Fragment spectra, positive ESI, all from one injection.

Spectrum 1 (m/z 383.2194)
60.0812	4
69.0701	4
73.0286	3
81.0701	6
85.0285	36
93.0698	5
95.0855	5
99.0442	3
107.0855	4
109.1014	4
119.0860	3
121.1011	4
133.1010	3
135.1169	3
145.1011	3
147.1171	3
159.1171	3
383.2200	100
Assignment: Best ion formula, uncertain: C22H32NaO4+. Retention 245 s.
Candidates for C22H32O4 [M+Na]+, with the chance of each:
11,17-dihydroxy-6-methylpregn-4-ene-3,20-dione, CC(=O)C1(O)CCC2C3CC(C)C4=CC(=O)CCC4(C)C3C(O)CC21C (47%)
CC12CCC(O)CC1=CCC1C2CCC2(C)C3C4CCC3OC12C(O)O4 (5%)
not listed (48%)
Assigned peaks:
69.0701 C5H9+
73.0286 C3H5O2+
81.0701 C6H9+
85.0285 C4H5O2+
93.0698 C7H9+
95.0855 C7H11+
99.0442 C5H7O2+
107.0855 C8H11+
109.1014 C8H13+
119.0860 C9H11+
121.1011 C9H13+
133.1010 C10H13+
135.1169 C10H15+
145.1011 C11H13+
147.1171 C11H15+
159.1171 C12H15+
383.2200 C22H32NaO4+ precursor

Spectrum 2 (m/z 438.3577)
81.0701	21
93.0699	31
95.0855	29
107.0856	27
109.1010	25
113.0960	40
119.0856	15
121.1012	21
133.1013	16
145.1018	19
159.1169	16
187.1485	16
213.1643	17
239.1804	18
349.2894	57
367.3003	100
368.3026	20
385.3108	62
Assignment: [M+NH4]+ of C26H44O4; a weak lead is CCC(=O)CCC(C)C1CCC2C3C(O)CC4CC(O)CCC4(C)C3CC(O)C12C or something close to it. Likely class: Steroids and steroid derivatives. Retention 245 s.
Candidates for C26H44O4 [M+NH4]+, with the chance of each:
CCC(=O)CCC(C)C1CCC2C3C(O)CC4CC(O)CCC4(C)C3CC(O)C12C (40%)
CC(C=O)CC(C)C1CCC2C3C(O)C(C)C4CC(O)CCC4(C)C3CC(O)C12C (7%)
CC(=O)CCC(C)C1CCC2C3C(O)CC4(C)CC(O)CCC4(C)C3CC(O)C12C (4%)
CCC(=O)CCC(C)C1CCC2C3CC(O)C4CC(O)CCC4(C)C3CC(O)C12C (4%)
not listed (45%)
Assigned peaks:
81.0701 C6H9+
93.0699 C7H9+
95.0855 C7H11+
107.0856 C8H11+
109.1010 C8H13+
113.0960 C7H13O+
119.0856 C9H11+
121.1012 C9H13+
133.1013 C10H13+
145.1018 C11H13+
159.1169 C12H15+
187.1485 C14H19+
213.1643 C16H21+
239.1804 C18H23+
349.2894 C26H37+ loss of H11NO4
367.3003 C26H39O+ loss of H9NO3
385.3108 C26H41O2+ loss of 2 H2O + NH3

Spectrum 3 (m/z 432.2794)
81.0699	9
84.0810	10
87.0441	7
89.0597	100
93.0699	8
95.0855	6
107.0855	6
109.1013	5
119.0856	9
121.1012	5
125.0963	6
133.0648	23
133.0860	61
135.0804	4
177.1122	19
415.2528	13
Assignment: Likely Nonaethylene glycol, OCCOCCOCCOCCOCCOCCOCCOCCOCCO (C18H38O10, [M+NH4]+). Likely class: Organooxygen compounds. Retention 245 s.
Candidates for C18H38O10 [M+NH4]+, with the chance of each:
Nonaethylene glycol, OCCOCCOCCOCCOCCOCCOCCOCCOCCO (82%)
not listed (18%)
Assigned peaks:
81.0699 C6H9+
87.0441 C4H7O2+
89.0597 C4H9O2+
93.0699 C7H9+
95.0855 C7H11+
107.0855 C8H11+
109.1013 C8H13+
119.0856 C9H11+
121.1012 C9H13+
125.0963 C8H13O+
133.0648 C9H9O+
133.0860 C6H13O3+
135.0804 C9H11O+
177.1122 C8H17O4+
415.2528 C18H39O10+ loss of NH3

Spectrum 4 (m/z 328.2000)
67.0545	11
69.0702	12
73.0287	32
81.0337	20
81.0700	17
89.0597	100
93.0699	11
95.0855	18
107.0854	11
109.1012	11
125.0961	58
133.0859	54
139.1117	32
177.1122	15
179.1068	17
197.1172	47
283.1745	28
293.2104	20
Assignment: Low-mass fragments fit 109.1012 C8H13+, 107.0854 C8H11+, 95.0855 C7H11+, 93.0699 C7H9+, 89.0597 C4H9O2+, 81.0700 C6H9+, 81.0337 C5H5O+, 73.0287 C3H5O2+, 69.0702 C5H9+, 67.0545 C5H7+. Possible markers: 89.0597 (polyethylene glycol unit). No confident formula. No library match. Retention 246 s.

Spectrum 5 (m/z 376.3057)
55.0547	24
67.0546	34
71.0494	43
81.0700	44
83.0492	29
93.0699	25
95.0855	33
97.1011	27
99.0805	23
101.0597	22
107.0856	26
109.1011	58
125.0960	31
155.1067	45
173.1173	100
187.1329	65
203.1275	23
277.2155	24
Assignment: Likely formula C20H38O5 ([M+NH4]+, ion C20H42NO5+). Likely class: Fatty Acyls. Retention 246 s.
Assigned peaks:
55.0547 C4H7+
67.0546 C5H7+
71.0494 C4H7O+
81.0700 C6H9+
83.0492 C5H7O+
93.0699 C7H9+
95.0855 C7H11+
97.1011 C7H13+
99.0805 C6H11O+
101.0597 C5H9O2+
107.0856 C8H11+
109.1011 C8H13+
125.0960 C8H13O+
155.1067 C9H15O2+
173.1173 C9H17O3+
187.1329 C10H19O3+
203.1275 C10H19O4+
277.2155 C18H29O2+ loss of C2H13NO3

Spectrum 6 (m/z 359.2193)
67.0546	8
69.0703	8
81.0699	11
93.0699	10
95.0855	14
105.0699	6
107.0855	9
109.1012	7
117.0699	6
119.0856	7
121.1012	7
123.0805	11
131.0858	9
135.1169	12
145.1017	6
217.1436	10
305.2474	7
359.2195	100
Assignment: Best ion formula, uncertain: C22H31O4+. A better scan would help confirm this. Retention 247 s.
Assigned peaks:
67.0546 C5H7+
69.0703 C5H9+
81.0699 C6H9+
93.0699 C7H9+
95.0855 C7H11+
105.0699 C8H9+
107.0855 C8H11+
109.1012 C8H13+
117.0699 C9H9+
119.0856 C9H11+
121.1012 C9H13+
123.0805 C8H11O+
131.0858 C10H11+
135.1169 C10H15+
145.1017 C11H13+
217.1436 C11H21O4+
359.2195 C22H31O4+ precursor

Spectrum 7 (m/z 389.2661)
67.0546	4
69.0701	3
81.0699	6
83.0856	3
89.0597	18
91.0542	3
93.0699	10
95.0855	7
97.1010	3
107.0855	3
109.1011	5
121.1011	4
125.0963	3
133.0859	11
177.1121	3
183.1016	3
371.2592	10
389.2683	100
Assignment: Best ion formula, uncertain: C24H37O4+. A better scan would help confirm this. Retention 248 s.
Candidates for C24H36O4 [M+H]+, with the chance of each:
3,12-Diketocholanic acid, CC(CCC(=O)O)C1CCC2C3CCC4CC(=O)CCC4(C)C3CC(=O)C12C (18%)
CC(CCC(=O)O)C1CCC2C3CCC4CCCC(=O)C4(C)C3CC(=O)C12C (3%)
3beta-Hydroxy-19-oxochol-5-en-24-oic Acid, CC(CCC(=O)O)C1CCC2C3CC=C4CC(O)CCC4(C=O)C3CCC12C (3%)
not listed (76%)
Assigned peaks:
67.0546 C5H7+
69.0701 C5H9+
81.0699 C6H9+
83.0856 C6H11+
91.0542 C7H7+
93.0699 C7H9+
95.0855 C7H11+
97.1010 C7H13+
107.0855 C8H11+
109.1011 C8H13+
121.1011 C9H13+
125.0963 C8H13O+
183.1016 C10H15O3+
371.2592 C24H35O3+ loss of H2O
389.2683 C24H37O4+ precursor

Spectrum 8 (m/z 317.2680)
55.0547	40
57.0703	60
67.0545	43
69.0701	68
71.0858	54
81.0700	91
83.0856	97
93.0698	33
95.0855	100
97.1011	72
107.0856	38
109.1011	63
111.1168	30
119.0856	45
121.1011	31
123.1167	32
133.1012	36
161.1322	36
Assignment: Likely 9,10-Dihydroxystearic acid, CCCCCCCCC(O)C(O)CCCCCCCC(=O)O or a close isomer (C18H36O4, [M+H]+). Likely class: Fatty Acyls. Retention 249 s.
Assigned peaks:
55.0547 C4H7+
57.0703 C4H9+
67.0545 C5H7+
69.0701 C5H9+
71.0858 C5H11+
81.0700 C6H9+
83.0856 C6H11+
93.0698 C7H9+
95.0855 C7H11+
97.1011 C7H13+
107.0856 C8H11+
109.1011 C8H13+
111.1168 C8H15+
119.0856 C9H11+
121.1011 C9H13+
123.1167 C9H15+
133.1012 C10H13+
161.1322 C12H17+

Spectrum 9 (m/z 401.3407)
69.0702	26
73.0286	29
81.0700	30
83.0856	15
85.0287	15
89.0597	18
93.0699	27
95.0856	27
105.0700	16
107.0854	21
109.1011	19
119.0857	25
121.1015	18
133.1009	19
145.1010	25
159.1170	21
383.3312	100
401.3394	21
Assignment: Likely formula C27H44O2 ([M+H]+, ion C27H45O2+). Likely class: Steroids and steroid derivatives. Retention 252 s.
Candidates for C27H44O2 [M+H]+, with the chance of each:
25-Hydroxytachysterol 3, CC1=C(C=CC2=CCCC3(C)C2CCC3C(C)CCCC(C)(C)O)CC(O)CC1 (9%)
cholesta-5,7-dien-3beta,25-diol, CC(CCCC(C)(C)O)C1CCC2C3=CC=C4CC(O)CCC4(C)C3CCC21C (6%)
not listed (85%)
Assigned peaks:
69.0702 C5H9+
73.0286 C3H5O2+
81.0700 C6H9+
83.0856 C6H11+
85.0287 C4H5O2+
93.0699 C7H9+
95.0856 C7H11+
105.0700 C8H9+
107.0854 C8H11+
109.1011 C8H13+
119.0857 C9H11+
121.1015 C9H13+
133.1009 C10H13+
145.1010 C11H13+
159.1170 C12H15+
383.3312 C27H43O+ loss of H2O
401.3394 C27H45O2+ precursor

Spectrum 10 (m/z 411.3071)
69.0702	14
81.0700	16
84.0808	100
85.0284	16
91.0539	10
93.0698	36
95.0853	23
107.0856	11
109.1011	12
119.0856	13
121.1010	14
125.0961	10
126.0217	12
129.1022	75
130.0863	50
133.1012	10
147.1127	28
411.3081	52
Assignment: Low-mass fragments fit 147.1127 C6H15N2O2+, 133.1012 C10H13+, 121.1010 C9H13+, 119.0856 C9H11+, 109.1011 C8H13+, 107.0856 C8H11+, 95.0853 C7H11+, 93.0698 C7H9+, 91.0539 C7H7+, 85.0284 C4H5O2+, 84.0808 C5H10N+, 81.0700 C6H9+, 69.0702 C5H9+. Possible markers: 84.0808 (lysine or pipecolate immonium). Tentative formulas, best first: C20H39N6O3+ (score 0.11, explains 100%). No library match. Retention 252 s.

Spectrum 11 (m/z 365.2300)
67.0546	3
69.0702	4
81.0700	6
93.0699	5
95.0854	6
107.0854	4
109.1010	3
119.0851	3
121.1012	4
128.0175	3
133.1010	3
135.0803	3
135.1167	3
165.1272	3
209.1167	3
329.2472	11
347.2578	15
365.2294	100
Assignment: Low-mass fragments fit 135.1167 C10H15+, 133.1010 C10H13+, 121.1012 C9H13+, 119.0851 C9H11+, 109.1010 C8H13+, 107.0854 C8H11+, 95.0854 C7H11+, 93.0699 C7H9+, 81.0700 C6H9+, 69.0702 C5H9+, 67.0546 C5H7+. No confident formula. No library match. Retention 253 s.

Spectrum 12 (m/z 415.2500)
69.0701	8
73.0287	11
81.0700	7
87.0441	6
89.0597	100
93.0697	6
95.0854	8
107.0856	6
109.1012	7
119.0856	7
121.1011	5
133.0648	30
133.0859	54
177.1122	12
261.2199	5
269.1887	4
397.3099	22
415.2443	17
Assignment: Tentative formulas, best first: C22H39O5S+ (score 0.66, explains 93%). The first would be C22H38O5S as [M+H]+. Assuming C22H39O5S+: assigned ions: 269.1887 C19H25O+, 261.2199 C18H29O+, 133.0648 C9H9O+, 121.1011 C9H13+, 119.0856 C9H11+, 109.1012 C8H13+, 107.0856 C8H11+, 95.0854 C7H11+, 93.0697 C7H9+, 87.0441 C4H7O2+, 81.0700 C6H9+, 73.0287 C3H5O2+, 69.0701 C5H9+. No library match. Retention 254 s.

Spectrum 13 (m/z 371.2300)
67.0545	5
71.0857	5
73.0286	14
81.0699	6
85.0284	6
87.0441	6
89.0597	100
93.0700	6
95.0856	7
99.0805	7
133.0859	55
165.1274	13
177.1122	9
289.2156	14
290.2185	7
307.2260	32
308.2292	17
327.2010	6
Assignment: Low-mass fragments fit 95.0856 C7H11+, 93.0700 C7H9+, 89.0597 C4H9O2+, 87.0441 C4H7O2+, 85.0284 C4H5O2+, 81.0699 C6H9+, 73.0286 C3H5O2+, 71.0857 C5H11+. Possible markers: 89.0597 (polyethylene glycol unit). No confident formula. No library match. Retention 254 s.

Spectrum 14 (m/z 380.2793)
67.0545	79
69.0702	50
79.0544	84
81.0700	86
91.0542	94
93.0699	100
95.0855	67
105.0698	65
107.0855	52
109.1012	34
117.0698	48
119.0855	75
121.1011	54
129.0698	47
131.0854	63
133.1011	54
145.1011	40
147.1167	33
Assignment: Likely formula C22H34O4 ([M+NH4]+, ion C22H38NO4+). Retention 255 s.
Assigned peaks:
67.0545 C5H7+
69.0702 C5H9+
79.0544 C6H7+
81.0700 C6H9+
91.0542 C7H7+
93.0699 C7H9+
95.0855 C7H11+
105.0698 C8H9+
107.0855 C8H11+
109.1012 C8H13+
117.0698 C9H9+
119.0855 C9H11+
121.1011 C9H13+
129.0698 C10H9+
131.0854 C10H11+
133.1011 C10H13+
145.1011 C11H13+
147.1167 C11H15+

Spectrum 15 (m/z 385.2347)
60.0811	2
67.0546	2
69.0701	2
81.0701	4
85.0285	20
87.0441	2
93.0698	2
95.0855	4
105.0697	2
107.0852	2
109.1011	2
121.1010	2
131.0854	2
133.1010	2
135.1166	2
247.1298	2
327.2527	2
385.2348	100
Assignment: Likely formula C22H34O4 ([M+Na]+, ion C22H34NaO4+). Retention 256 s.
Assigned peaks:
67.0546 C5H7+
69.0701 C5H9+
81.0701 C6H9+
85.0285 C4H5O2+
87.0441 C4H7O2+
93.0698 C7H9+
95.0855 C7H11+
105.0697 C8H9+
107.0852 C8H11+
109.1011 C8H13+
121.1010 C9H13+
131.0854 C10H11+
133.1010 C10H13+
135.1166 C10H15+
247.1298 C13H20NaO3+
385.2348 C22H34NaO4+ precursor

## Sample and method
Source given for the study: environmental samples
Mass spectrometer: Q Exactive
Preparation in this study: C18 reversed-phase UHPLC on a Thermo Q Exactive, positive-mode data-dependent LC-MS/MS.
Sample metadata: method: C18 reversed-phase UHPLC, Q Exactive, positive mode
Data set: EMP 500 Metabolomics
MassIVE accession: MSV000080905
